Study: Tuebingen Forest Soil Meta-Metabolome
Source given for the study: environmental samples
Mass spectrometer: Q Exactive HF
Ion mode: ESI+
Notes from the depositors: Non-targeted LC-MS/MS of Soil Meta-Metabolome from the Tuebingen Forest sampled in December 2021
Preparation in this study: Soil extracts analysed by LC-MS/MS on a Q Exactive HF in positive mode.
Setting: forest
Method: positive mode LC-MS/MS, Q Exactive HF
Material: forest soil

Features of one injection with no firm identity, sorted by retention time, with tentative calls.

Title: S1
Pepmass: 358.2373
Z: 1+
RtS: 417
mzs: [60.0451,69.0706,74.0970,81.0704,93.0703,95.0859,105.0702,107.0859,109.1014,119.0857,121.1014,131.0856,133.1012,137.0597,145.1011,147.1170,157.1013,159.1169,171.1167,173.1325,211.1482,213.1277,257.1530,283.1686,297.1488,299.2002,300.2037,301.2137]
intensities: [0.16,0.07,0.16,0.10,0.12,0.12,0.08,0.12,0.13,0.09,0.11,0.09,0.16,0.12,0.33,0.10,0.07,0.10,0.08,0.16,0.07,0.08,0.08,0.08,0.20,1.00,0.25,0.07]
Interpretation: Best ion formula, uncertain: C22H32NO3+.
Assigned peaks: 299.2002: C20H27O2+ (C2H5NO lost); 283.1686: C19H23O2+ (C3H9NO lost); 257.1530: C17H21O2+; 213.1277: C15H17O+; 211.1482: C16H19+; 137.0597: C8H9O2+; 119.0857: C9H11+; 109.1014: C8H13+; 107.0859: C8H11+; 105.0702: C8H9+; 95.0859: C7H11+; 93.0703: C7H9+; 81.0704: C6H9+; 74.0970: C4H12N+; 69.0706: C5H9+; 60.0451: C2H6NO+

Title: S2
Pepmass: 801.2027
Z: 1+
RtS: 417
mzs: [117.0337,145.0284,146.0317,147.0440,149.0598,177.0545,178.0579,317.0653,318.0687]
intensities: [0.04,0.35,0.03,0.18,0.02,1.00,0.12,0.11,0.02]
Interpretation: [M+H]+ of C41H36O17; a weak lead is COc1cc(C=CC(=O)OCC2OC(Oc3c(-c4ccc(O)c(OC)c4)oc4cc(O)cc(O)c4c3=O)C(O)C(OC(=O)C=Cc3ccc(O)cc3)C2O)ccc1O or something close to it. Likely class: Flavonoids.
Ranked candidates for C41H36O17 [M+H]+: COc1cc(C=CC(=O)OCC2OC(Oc3c(-c4ccc(O)c(OC)c4)oc4cc(O)cc(O)c4c3=O)C(O)C(OC(=O)C=Cc3ccc(O)cc3)C2O)ccc1O: 0.25; not listed: 0.75
Assigned peaks: 317.0653: C16H13O7+; 177.0545: C10H9O3+; 147.0440: C9H7O2+; 145.0284: C9H5O2+; 117.0337: C8H5O+

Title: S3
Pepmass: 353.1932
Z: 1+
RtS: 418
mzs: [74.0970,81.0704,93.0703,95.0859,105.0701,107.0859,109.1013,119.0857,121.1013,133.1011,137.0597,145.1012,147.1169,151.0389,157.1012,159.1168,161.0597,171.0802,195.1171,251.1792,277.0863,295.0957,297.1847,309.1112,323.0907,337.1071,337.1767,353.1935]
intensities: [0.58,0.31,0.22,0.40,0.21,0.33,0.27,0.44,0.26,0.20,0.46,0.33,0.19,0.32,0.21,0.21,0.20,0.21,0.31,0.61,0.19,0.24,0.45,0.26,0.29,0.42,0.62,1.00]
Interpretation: Low-mass fragments fit 171.0802 C12H11O+, 151.0389 C8H7O3+, 137.0597 C8H9O2+, 119.0857 C9H11+, 109.1013 C8H13+, 107.0859 C8H11+, 105.0701 C8H9+, 95.0859 C7H11+, 93.0703 C7H9+, 81.0704 C6H9+. No confident formula. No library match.

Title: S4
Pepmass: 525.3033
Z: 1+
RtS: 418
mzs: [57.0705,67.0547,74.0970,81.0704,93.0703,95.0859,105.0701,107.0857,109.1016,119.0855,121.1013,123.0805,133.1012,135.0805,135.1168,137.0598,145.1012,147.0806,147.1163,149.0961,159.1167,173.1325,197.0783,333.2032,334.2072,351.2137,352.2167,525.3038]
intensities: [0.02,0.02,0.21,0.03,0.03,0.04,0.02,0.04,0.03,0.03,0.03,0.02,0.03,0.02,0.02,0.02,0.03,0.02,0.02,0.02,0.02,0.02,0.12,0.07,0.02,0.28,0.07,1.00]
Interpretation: Low-mass fragments fit 137.0598 C8H9O2+, 135.0805 C9H11O+, 123.0805 C8H11O+, 119.0855 C9H11+, 109.1016 C8H13+, 107.0857 C8H11+, 105.0701 C8H9+, 95.0859 C7H11+, 93.0703 C7H9+, 81.0704 C6H9+, 67.0547 C5H7+. No confident formula. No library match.

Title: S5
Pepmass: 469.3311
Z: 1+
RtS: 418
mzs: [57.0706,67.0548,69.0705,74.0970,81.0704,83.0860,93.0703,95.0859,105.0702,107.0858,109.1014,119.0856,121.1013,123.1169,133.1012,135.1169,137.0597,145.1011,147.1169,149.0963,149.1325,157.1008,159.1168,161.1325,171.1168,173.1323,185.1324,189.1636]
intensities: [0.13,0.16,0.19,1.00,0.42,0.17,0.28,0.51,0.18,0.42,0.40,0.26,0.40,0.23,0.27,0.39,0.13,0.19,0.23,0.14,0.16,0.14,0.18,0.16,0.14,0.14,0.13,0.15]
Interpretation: The ion is C30H45O4+. Likely class: Prenol lipids.
Assigned peaks: 189.1636: C14H21+; 185.1324: C14H17+; 161.1325: C12H17+; 149.1325: C11H17+; 137.0597: C8H9O2+; 123.1169: C9H15+; 119.0856: C9H11+; 109.1014: C8H13+; 107.0858: C8H11+; 105.0702: C8H9+; 95.0859: C7H11+; 93.0703: C7H9+; 83.0860: C6H11+; 81.0704: C6H9+; 69.0705: C5H9+; 67.0548: C5H7+; 57.0706: C4H9+

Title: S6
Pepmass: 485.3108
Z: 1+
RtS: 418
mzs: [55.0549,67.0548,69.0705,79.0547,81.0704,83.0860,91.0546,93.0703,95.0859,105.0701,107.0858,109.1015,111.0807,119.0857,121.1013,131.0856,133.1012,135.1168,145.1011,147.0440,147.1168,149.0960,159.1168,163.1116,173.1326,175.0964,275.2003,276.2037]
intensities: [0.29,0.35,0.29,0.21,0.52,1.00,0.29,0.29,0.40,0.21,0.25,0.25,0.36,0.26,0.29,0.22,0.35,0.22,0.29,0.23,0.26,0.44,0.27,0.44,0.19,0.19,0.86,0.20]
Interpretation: C26H45O8+; most likely C26H44O8 as [M+H]+. No structure assigned.
Assigned peaks: 275.2003: C18H27O2+; 175.0964: C8H15O4+; 163.1116: C11H15O+; 147.0440: C9H7O2+; 119.0857: C9H11+; 111.0807: C7H11O+; 109.1015: C8H13+; 107.0858: C8H11+; 105.0701: C8H9+; 95.0859: C7H11+; 93.0703: C7H9+; 91.0546: C7H7+; 83.0860: C6H11+; 81.0704: C6H9+; 79.0547: C6H7+; 69.0705: C5H9+; 67.0548: C5H7+; 55.0549: C4H7+

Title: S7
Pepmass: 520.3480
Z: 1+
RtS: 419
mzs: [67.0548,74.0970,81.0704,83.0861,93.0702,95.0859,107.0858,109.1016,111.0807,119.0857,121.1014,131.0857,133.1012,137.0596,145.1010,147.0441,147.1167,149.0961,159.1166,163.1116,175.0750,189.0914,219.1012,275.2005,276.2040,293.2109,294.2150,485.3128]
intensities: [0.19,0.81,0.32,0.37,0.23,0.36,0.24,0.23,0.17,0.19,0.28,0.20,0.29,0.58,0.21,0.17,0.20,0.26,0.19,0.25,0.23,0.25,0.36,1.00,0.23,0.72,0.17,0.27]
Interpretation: Neutral losses: H2O + NH3 to 485.3128. Low-mass fragments fit 163.1116 C11H15O+, 119.0857 C9H11+, 111.0807 C7H11O+, 109.1016 C8H13+, 107.0858 C8H11+, 95.0859 C7H11+, 93.0702 C7H9+, 83.0861 C6H11+. No confident formula. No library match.

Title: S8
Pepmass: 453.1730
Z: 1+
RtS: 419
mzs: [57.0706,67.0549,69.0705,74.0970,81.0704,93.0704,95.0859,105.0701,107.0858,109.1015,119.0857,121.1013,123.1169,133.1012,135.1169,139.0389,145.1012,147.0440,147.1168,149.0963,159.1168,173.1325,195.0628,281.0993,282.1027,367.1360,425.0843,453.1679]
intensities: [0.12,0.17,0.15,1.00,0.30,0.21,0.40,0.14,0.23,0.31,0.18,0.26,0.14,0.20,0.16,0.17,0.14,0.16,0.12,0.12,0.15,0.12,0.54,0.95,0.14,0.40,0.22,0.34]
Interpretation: C20H30NaO10+; most likely C20H30O10 as [M+Na]+. No structure assigned.
Ranked candidates for C20H30O10 [M+Na]+: CC1CC(=O)OC(C)CC(=O)OC(C)CC(=O)OC(C)CC(=O)OC(C)CC(=O)O1: 0.28; CCC1OC(=O)C(CC)OC(=O)C(CC)OC(=O)C(CC)OC(=O)C(CC)OC1=O: 0.10; not listed: 0.62
Assigned peaks: 367.1360: C16H24NaO8+ (C4H6O2 lost); 281.0993: C12H18NaO6+; 195.0628: C8H12NaO4+; 147.0440: C9H7O2+; 139.0389: C7H7O3+; 123.1169: C9H15+; 119.0857: C9H11+; 109.1015: C8H13+; 107.0858: C8H11+; 105.0701: C8H9+; 95.0859: C7H11+; 93.0704: C7H9+; 81.0704: C6H9+; 69.0705: C5H9+; 67.0549: C5H7+; 57.0706: C4H9+

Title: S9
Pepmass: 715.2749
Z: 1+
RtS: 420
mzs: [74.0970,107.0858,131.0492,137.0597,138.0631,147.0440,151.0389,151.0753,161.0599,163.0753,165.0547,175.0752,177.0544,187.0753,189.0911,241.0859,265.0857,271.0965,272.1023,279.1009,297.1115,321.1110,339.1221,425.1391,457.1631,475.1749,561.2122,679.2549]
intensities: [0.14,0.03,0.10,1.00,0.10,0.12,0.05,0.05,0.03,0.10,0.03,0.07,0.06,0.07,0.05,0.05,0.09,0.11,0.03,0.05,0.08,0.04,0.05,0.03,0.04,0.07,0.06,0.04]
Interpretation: C40H43O12+; most likely C40H42O12 as [M+H]+. No structure assigned.
Ranked candidates for C40H42O12 [M+H]+: COc1cc(C2OCC3C(c4cc(OC)c(O)c(-c5cc(C6OCC7C(c8ccc(O)c(OC)c8)OCC67)cc(OC)c5O)c4)OCC23)ccc1O: 0.10; COc1cc(CC2COC(=O)C2Cc2cc(OC)c(O)c(-c3cc(CC4COC(=O)C4Cc4ccc(O)c(OC)c4)cc(OC)c3O)c2)ccc1O (in silico): 0.03; not listed: 0.87
Assigned peaks: 561.2122: C32H33O9+; 475.1749: C28H27O7+; 339.1221: C20H19O5+; 297.1115: C18H17O4+; 279.1009: C18H15O3+; 271.0965: C16H15O4+; 265.0857: C17H13O3+; 241.0859: C15H13O3+; 189.0911: C12H13O2+; 187.0753: C12H11O2+; 177.0544: C10H9O3+; 175.0752: C11H11O2+; 163.0753: C10H11O2+; 151.0753: C9H11O2+; 151.0389: C8H7O3+; 147.0440: C9H7O2+; 137.0597: C8H9O2+; 131.0492: C9H7O+

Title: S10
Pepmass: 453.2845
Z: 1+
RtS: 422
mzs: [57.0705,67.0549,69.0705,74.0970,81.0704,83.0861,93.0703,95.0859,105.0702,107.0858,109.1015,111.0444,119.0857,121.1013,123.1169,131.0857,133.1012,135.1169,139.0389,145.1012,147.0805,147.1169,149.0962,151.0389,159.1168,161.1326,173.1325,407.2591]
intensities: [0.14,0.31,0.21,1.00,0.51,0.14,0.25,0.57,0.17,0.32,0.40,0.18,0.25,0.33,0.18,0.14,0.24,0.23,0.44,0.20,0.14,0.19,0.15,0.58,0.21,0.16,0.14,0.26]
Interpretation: Low-mass fragments fit 161.1326 C12H17+, 139.0389 C7H7O3+, 123.1169 C9H15+, 119.0857 C9H11+, 111.0444 C6H7O2+, 109.1015 C8H13+, 107.0858 C8H11+, 105.0702 C8H9+, 95.0859 C7H11+, 93.0703 C7H9+. No confident formula. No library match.

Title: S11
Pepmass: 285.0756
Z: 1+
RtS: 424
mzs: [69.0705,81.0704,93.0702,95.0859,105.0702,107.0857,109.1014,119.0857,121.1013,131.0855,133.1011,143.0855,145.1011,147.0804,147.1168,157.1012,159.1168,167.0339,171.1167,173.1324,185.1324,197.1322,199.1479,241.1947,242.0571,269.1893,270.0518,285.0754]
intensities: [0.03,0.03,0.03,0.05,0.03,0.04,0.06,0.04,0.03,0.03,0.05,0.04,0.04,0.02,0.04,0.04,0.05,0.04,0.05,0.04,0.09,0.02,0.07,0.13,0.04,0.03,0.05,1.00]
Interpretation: Low-mass fragments fit 143.0855 C11H11+, 105.0702 C8H9+, 95.0859 C7H11+, 93.0702 C7H9+, 81.0704 C6H9+. No confident formula. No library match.

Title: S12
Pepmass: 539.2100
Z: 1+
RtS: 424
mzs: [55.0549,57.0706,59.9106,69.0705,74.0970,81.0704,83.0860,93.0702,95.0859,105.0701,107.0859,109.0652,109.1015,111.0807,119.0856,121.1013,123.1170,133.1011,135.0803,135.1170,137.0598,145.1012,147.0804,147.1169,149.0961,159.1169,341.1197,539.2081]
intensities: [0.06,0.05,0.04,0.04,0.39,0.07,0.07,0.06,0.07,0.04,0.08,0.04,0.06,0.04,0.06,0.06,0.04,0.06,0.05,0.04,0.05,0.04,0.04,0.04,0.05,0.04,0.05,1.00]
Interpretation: Low-mass fragments fit 137.0598 C8H9O2+, 135.0803 C9H11O+, 123.1170 C9H15+, 119.0856 C9H11+, 111.0807 C7H11O+, 109.1015 C8H13+, 109.0652 C7H9O+, 107.0859 C8H11+, 105.0701 C8H9+, 95.0859 C7H11+, 93.0702 C7H9+, 83.0860 C6H11+, 81.0704 C6H9+. No confident formula. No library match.

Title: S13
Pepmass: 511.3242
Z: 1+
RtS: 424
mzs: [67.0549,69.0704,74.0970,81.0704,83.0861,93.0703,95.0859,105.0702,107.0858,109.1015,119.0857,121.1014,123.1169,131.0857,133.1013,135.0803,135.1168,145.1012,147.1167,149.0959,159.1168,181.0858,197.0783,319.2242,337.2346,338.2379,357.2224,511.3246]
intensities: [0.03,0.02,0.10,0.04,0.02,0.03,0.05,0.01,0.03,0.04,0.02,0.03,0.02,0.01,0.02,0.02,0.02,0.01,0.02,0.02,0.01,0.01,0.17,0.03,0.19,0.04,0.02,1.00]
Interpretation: Low-mass fragments fit 135.0803 C9H11O+, 123.1169 C9H15+, 119.0857 C9H11+, 109.1015 C8H13+, 107.0858 C8H11+, 105.0702 C8H9+, 95.0859 C7H11+, 93.0703 C7H9+, 83.0861 C6H11+, 81.0704 C6H9+. No confident formula. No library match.

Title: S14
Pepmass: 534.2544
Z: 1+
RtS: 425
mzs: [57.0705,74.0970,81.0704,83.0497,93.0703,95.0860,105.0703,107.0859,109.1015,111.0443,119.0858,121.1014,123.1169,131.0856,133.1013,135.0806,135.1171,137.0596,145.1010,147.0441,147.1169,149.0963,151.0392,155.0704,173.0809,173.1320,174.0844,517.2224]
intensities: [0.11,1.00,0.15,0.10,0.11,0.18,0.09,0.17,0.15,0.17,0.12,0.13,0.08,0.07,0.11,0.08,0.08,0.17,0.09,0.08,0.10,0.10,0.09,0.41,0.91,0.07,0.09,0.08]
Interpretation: Low-mass fragments fit 173.0809 C8H13O4+, 155.0704 C8H11O3+, 135.0806 C9H11O+, 123.1169 C9H15+, 119.0858 C9H11+, 111.0443 C6H7O2+, 109.1015 C8H13+, 107.0859 C8H11+, 105.0703 C8H9+, 95.0860 C7H11+, 93.0703 C7H9+, 83.0497 C5H7O+, 81.0704 C6H9+. No confident formula. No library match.

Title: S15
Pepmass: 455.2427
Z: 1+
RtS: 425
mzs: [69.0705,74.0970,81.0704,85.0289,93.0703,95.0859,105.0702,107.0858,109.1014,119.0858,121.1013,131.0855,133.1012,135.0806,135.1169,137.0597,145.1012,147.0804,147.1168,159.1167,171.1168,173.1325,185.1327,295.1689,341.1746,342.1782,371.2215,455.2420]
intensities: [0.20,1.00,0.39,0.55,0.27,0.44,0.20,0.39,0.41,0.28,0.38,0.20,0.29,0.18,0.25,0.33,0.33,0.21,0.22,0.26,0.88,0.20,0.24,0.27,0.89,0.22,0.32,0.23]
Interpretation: Low-mass fragments fit 135.0806 C9H11O+, 119.0858 C9H11+, 109.1014 C8H13+, 107.0858 C8H11+, 105.0702 C8H9+, 95.0859 C7H11+, 93.0703 C7H9+, 85.0289 C4H5O2+. No confident formula. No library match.
